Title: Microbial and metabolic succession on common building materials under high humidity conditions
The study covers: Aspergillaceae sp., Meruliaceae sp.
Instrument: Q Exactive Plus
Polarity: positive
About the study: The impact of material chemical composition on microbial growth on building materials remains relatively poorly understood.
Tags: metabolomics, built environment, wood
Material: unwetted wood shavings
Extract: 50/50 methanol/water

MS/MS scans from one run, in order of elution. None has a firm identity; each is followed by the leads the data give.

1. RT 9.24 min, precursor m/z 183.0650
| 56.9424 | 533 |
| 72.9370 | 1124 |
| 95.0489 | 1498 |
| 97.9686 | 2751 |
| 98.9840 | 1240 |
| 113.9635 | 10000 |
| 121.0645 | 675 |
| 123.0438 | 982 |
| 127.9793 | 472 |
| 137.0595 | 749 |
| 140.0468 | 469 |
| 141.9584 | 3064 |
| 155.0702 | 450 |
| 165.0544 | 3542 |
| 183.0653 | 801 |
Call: Ion C9H11O4+, likely [M+H]+ of C9H10O4; structure open. Much of the strong signal is not assigned to this ion.

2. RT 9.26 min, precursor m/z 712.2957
| 135.0435 | 468 | (C8H7O2+)
| 137.0596 | 9048 | (C8H9O2+)
| 138.0628 | 493 |
| 149.0598 | 1010 | (C9H9O2+)
| 161.0594 | 581 | (C10H9O2+)
| 167.0706 | 892 | (C9H11O3+)
| 179.0699 | 478 | (C10H11O3+)
| 221.0596 | 621 | (C15H9O2+)
| 265.0852 | 709 | (C17H13O3+)
| 271.0960 | 10000 | (C16H15O4+)
| 272.0989 | 1007 |
| 277.0849 | 619 | (C18H13O3+)
| 283.0978 | 482 |
| 285.1114 | 1713 | (C17H17O4+)
| 297.1117 | 3079 | (C18H17O4+)
| 309.1123 | 735 | (C19H17O4+)
| 322.1174 | 483 |
| 327.1223 | 1517 | (C19H19O5+)
Call: Ion C37H46NO13+, likely [M+NH4]+ of C37H42O13; structure open.

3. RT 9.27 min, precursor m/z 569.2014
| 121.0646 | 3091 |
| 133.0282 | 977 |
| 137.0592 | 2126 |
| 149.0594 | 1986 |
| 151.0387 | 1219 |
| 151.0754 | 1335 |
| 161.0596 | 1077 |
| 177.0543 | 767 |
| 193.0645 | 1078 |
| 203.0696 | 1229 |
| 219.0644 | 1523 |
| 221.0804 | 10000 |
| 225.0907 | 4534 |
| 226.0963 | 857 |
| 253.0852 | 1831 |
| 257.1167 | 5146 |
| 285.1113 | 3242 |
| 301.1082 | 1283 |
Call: Candidate ion formulas, none certain: C30H33O11+ 0.83. Assuming C30H33O11+: assigned ions: 285.1113 C17H17O4+, 257.1167 C16H17O3+, 253.0852 C16H13O3+, 225.0907 C15H13O2+, 221.0804 C12H13O4+, 219.0644 C12H11O4+, 203.0696 C12H11O3+, 193.0645 C14H9O+, 177.0543 C10H9O3+, 161.0596 C10H9O2+, 151.0754 C9H11O2+, 151.0387 C8H7O3+, 149.0594 C9H9O2+, 137.0592 C8H9O2+, 133.0282 C8H5O2+, 121.0646 C8H9O+. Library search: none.

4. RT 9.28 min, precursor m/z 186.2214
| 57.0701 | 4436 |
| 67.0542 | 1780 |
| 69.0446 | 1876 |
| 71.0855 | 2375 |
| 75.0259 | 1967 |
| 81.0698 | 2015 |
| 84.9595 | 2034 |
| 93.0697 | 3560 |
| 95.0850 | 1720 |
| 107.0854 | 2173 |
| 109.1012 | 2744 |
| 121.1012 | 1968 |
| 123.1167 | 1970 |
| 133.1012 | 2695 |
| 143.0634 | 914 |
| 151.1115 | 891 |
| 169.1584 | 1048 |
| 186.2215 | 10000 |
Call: Ion formula C12H28N+; adduct and structure open.

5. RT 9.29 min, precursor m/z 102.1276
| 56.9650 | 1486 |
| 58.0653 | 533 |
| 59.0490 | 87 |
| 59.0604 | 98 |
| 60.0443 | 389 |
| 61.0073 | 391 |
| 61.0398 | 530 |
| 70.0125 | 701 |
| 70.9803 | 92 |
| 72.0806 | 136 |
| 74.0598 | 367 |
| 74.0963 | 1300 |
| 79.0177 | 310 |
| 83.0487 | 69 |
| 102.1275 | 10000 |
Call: Ion formula C6H16N+; adduct and structure open.

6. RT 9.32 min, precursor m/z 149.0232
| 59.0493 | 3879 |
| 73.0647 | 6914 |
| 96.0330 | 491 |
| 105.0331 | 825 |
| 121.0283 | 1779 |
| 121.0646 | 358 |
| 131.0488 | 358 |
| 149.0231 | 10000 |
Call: Best ion formula, uncertain: C8H5O3+. Possibly formed in the source.

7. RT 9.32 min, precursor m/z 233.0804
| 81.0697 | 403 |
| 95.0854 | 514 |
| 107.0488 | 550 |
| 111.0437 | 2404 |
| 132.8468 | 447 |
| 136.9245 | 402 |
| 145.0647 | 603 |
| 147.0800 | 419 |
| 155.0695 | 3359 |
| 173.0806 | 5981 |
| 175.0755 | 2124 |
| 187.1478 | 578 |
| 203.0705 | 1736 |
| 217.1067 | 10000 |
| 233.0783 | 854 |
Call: Best ion formula, uncertain: C13H13O4+.

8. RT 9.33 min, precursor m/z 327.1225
| 75.0259 | 2109 |
| 98.9840 | 10000 |
| 107.0491 | 2866 | (C7H7O+)
| 121.0646 | 998 | (C8H9O+)
| 125.0598 | 1087 | (C7H9O2+)
| 133.0283 | 1923 | (C8H5O2+ (C11H14O3 lost))
| 133.0645 | 1101 | (C9H9O+ (C10H10O4 lost))
| 137.0596 | 9316 | (C8H9O2+ (C11H10O3 lost))
| 149.0594 | 1171 | (C9H9O2+ (C10H10O3 lost))
| 151.0392 | 1168 | (C8H7O3+ (C11H12O2 lost))
| 161.0598 | 930 | (C10H9O2+ (C9H10O3 lost))
| 163.0755 | 2161 | (C10H11O2+ (C9H8O3 lost))
| 175.0754 | 2305 | (C11H11O2+ (C8H8O3 lost))
| 177.0543 | 1246 | (C10H9O3+ (C9H10O2 lost))
| 203.0696 | 1068 | (C12H11O3+ (C7H8O2 lost))
| 249.0907 | 2800 | (C17H13O2+ (C2H6O3 lost))
| 277.0857 | 2932 | (C18H13O3+ (CH6O2 lost))
| 283.0963 | 814 | (C17H15O4+ (C2H4O lost))
Call: Ion formula C19H19O5+; adduct and structure open.

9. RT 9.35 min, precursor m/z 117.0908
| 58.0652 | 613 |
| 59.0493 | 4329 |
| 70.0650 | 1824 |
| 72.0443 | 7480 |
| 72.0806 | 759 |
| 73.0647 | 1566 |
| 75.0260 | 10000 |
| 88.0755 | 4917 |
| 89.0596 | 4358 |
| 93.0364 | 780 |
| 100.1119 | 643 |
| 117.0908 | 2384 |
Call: Precursor loses C2H4 to 89.0596. Low-mass fragments fit 89.0596 C4H9O2+, 88.0755 C4H10NO+, 73.0647 C4H9O+, 72.0806 C4H10N+, 72.0443 C3H6NO+, 70.0650 C4H8N+, 59.0493 C3H7O+, 58.0652 C3H8N+. Possible markers: 89.0596 (polyethylene glycol unit), 70.0650 (proline immonium). Formula: undetermined. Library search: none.

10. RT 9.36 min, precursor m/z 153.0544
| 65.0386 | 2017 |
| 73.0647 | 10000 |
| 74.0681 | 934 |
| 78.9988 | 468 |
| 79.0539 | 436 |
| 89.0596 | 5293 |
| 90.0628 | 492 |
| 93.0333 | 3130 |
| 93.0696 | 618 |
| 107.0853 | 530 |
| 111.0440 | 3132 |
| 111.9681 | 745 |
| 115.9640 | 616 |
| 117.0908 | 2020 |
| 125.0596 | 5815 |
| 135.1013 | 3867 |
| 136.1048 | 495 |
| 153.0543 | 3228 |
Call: Ion formula C8H9O3+; adduct and structure open.

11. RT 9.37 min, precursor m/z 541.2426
| 137.0595 | 10000 | (C8H9O2+)
| 138.0629 | 573 |
| 151.0752 | 2378 | (C9H11O2+)
| 161.0595 | 1038 | (C10H9O2+)
| 163.0751 | 2114 | (C10H11O2+)
| 175.0752 | 1301 | (C11H11O2+)
| 177.0906 | 562 | (C11H13O2+)
| 179.0704 | 426 | (C10H11O3+)
| 187.0750 | 486 | (C12H11O2+)
| 189.0906 | 1138 | (C12H13O2+)
| 193.0856 | 849 | (C11H13O3+)
| 219.1011 | 635 | (C13H15O3+)
| 227.1064 | 653 | (C15H15O2+)
| 255.1004 | 688 | (C16H15O3+)
| 285.1120 | 447 | (C17H17O4+)
| 287.1279 | 702 | (C17H19O4+)
Call: Ion C30H37O9+, likely [M+H]+ of C30H36O9; structure open.

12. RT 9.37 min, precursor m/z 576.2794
| 131.0490 | 983 | (C9H7O+)
| 133.0645 | 414 | (C9H9O+)
| 137.0595 | 10000 | (C8H9O2+)
| 151.0751 | 2258 | (C9H11O2+)
| 161.0595 | 1165 | (C10H9O2+)
| 163.0751 | 2301 | (C10H11O2+)
| 175.0751 | 1241 | (C11H11O2+)
| 177.0907 | 564 | (C11H13O2+)
| 187.0753 | 458 | (C12H11O2+)
| 189.0906 | 987 | (C12H13O2+)
| 203.1063 | 430 | (C13H15O2+)
| 227.1063 | 449 | (C15H15O2+)
| 255.1011 | 501 | (C16H15O3+)
| 287.1277 | 677 | (C17H19O4+)
| 297.1113 | 429 | (C18H17O4+)
| 311.1268 | 587 | (C19H19O4+)
| 351.1580 | 518 | (C22H23O4+)
Call: Tentatively COc1cc(CC(CO)C(CO)Cc2ccc(OC(CO)C(O)c3ccc(O)c(OC)c3)c(OC)c2)ccc1O or a related isomer (C30H38O10, [M+NH4]+).
Possible structures for C30H38O10 [M+NH4]+ (probability): 33% COc1cc(CC(CO)C(CO)Cc2ccc(OC(CO)C(O)c3ccc(O)c(OC)c3)c(OC)c2)ccc1O; 67% not listed

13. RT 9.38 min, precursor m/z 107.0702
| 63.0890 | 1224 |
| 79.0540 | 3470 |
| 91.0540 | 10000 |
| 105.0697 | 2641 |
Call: Ion C4H11O3+, likely [M+H]+ of C4H10O3; structure open.

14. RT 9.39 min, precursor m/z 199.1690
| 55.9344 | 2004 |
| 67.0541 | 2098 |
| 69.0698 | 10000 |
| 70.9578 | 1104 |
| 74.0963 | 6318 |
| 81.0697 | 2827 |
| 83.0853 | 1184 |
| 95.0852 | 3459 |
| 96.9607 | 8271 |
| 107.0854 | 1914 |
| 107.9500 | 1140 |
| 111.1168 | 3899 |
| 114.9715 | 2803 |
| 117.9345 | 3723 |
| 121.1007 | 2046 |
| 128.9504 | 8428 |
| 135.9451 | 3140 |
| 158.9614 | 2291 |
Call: Ion C12H23O2+, likely [M+H]+ of C12H22O2; structure open. Much of the strong signal is not assigned to this ion.

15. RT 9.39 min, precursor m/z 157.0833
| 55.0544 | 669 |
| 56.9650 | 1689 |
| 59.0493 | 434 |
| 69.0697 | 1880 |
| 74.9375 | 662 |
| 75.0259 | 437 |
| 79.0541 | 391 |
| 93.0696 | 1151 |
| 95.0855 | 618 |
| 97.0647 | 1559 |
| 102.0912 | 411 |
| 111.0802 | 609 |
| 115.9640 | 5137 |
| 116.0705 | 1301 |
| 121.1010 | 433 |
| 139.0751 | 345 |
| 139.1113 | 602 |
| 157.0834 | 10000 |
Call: Ion formula C6H14NaO3+; adduct and structure open. Another ion of the same compound would help confirm this.

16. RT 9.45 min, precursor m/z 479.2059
| 71.0489 | 1434 | (C4H7O+)
| 83.0489 | 490 | (C5H7O+)
| 85.0282 | 3594 | (C4H5O2+)
| 107.0489 | 1329 | (C7H7O+)
| 129.0544 | 978 | (C6H9O3+)
| 131.0493 | 472 | (C9H7O+)
| 133.0278 | 416 | (C8H5O2+)
| 137.0594 | 3308 | (C8H9O2+)
| 149.0595 | 1525 | (C9H9O2+)
| 151.0754 | 1597 | (C9H11O2+)
| 161.0595 | 3899 | (C10H9O2+)
| 161.0958 | 539 | (C11H13O+)
| 189.0907 | 7192 | (C12H13O2+)
| 195.1012 | 545 | (C11H15O3+)
| 207.1010 | 3420 | (C12H15O3+)
| 317.0647 | 10000 | (C16H13O7+ (C12H18 lost))
| 318.0668 | 423 |
Call: Best ion formula, uncertain: C28H31O7+.

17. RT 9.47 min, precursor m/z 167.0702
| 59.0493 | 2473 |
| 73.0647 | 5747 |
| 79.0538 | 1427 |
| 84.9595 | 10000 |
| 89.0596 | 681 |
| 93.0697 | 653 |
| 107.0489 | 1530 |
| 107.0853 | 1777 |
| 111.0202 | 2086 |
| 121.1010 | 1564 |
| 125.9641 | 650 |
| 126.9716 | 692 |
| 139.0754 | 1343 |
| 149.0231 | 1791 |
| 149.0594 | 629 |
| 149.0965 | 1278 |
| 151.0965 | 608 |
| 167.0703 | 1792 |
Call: Ion C9H11O3+, likely [M+H]+ of C9H10O3; structure open.

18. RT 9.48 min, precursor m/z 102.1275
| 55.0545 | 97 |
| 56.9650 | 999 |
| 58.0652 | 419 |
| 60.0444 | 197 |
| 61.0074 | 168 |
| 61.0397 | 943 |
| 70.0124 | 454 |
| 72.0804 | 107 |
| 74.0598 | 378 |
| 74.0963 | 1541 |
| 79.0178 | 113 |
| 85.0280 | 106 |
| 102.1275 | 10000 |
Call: Tentatively Triethylamine, CCN(CC)CC (C6H15N, [M+H]+).

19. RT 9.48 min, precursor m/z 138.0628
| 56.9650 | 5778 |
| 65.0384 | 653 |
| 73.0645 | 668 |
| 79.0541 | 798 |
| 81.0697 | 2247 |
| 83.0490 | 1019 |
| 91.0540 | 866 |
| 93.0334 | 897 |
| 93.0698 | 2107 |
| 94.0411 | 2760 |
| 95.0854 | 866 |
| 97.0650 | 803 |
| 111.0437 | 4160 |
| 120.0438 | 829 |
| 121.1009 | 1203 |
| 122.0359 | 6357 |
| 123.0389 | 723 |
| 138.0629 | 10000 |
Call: Low-mass fragments fit 73.0645 C4H9O+. Formula: undetermined. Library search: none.

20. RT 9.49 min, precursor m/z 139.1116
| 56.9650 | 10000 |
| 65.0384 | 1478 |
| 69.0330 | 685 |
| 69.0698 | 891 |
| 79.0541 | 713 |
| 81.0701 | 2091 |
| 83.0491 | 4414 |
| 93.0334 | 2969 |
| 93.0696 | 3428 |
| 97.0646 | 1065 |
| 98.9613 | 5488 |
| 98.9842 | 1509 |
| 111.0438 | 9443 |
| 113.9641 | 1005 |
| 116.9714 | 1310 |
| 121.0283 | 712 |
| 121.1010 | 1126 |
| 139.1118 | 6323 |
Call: Ion formula C9H15O+; adduct and structure open.

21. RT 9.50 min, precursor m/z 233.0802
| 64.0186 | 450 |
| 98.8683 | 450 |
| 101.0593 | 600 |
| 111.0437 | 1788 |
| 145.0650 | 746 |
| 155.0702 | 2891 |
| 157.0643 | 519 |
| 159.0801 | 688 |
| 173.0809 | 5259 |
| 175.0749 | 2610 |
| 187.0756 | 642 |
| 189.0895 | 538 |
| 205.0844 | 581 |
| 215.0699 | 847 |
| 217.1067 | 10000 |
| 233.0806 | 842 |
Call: Best ion formula, uncertain: C13H13O4+.

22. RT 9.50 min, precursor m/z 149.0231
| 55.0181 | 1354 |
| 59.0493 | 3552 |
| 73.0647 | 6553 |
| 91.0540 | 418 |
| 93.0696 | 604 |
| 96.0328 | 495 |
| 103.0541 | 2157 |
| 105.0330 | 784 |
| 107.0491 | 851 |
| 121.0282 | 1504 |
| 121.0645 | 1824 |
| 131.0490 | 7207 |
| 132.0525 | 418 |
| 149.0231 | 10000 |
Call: Ion formula C8H5O3+; adduct and structure open. Possibly formed in the source. Much of the strong signal is not assigned to this ion.

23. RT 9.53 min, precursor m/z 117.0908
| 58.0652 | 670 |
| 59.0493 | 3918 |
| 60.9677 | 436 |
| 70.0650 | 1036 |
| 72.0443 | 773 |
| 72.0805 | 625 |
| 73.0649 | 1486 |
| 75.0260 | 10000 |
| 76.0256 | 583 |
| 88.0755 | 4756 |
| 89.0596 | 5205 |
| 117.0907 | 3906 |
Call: Precursor loses C2H4 to 89.0596. Low-mass fragments fit 89.0596 C4H9O2+, 88.0755 C4H10NO+, 73.0649 C4H9O+, 72.0805 C4H10N+, 72.0443 C3H6NO+, 70.0650 C4H8N+, 59.0493 C3H7O+, 58.0652 C3H8N+. Possible markers: 89.0596 (polyethylene glycol unit). Formula: undetermined. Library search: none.

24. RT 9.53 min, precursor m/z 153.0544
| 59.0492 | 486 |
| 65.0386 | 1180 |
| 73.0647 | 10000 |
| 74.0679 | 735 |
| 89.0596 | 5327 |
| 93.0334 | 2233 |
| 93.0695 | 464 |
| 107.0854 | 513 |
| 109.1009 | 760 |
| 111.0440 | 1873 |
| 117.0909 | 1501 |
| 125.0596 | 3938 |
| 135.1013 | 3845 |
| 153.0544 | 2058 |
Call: Ion formula C8H9O3+; adduct and structure open.

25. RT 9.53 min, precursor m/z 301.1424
| 107.0489 | 6001 | (C7H7O+ (C11H14O3 lost))
| 119.0489 | 1898 | (C8H7O+ (C10H14O3 lost))
| 121.0282 | 10000 | (C7H5O2+ (C11H16O2 lost))
| 121.0646 | 6396 | (C8H9O+ (C10H12O3 lost))
| 133.0646 | 3103 | (C9H9O+ (C9H12O3 lost))
| 137.0591 | 4795 | (C8H9O2+ (C10H12O2 lost))
| 145.0647 | 7700 | (C10H9O+ (C8H12O3 lost))
| 149.0593 | 6699 | (C9H9O2+ (C9H12O2 lost))
| 151.0750 | 4888 | (C9H11O2+ (C9H10O2 lost))
| 159.0800 | 4265 | (C11H11O+ (C7H10O3 lost))
| 163.0751 | 1941 | (C10H11O2+ (C8H10O2 lost))
| 189.0904 | 3049 | (C12H13O2+ (C6H8O2 lost))
| 197.0956 | 7397 | (C14H13O+ (C4H8O3 lost))
| 223.1114 | 2078 | (C16H15O+ (C2H6O3 lost))
| 225.0904 | 6099 | (C15H13O2+ (C3H8O2 lost))
| 241.1225 | 2157 | (C16H17O2+ (C2H4O2 lost))
| 255.1009 | 3059 | (C16H15O3+ (C2H6O lost))
| 257.1164 | 1863 | (C16H17O3+ (C2H4O lost))
Call: Best ion formula, uncertain: C18H21O4+.
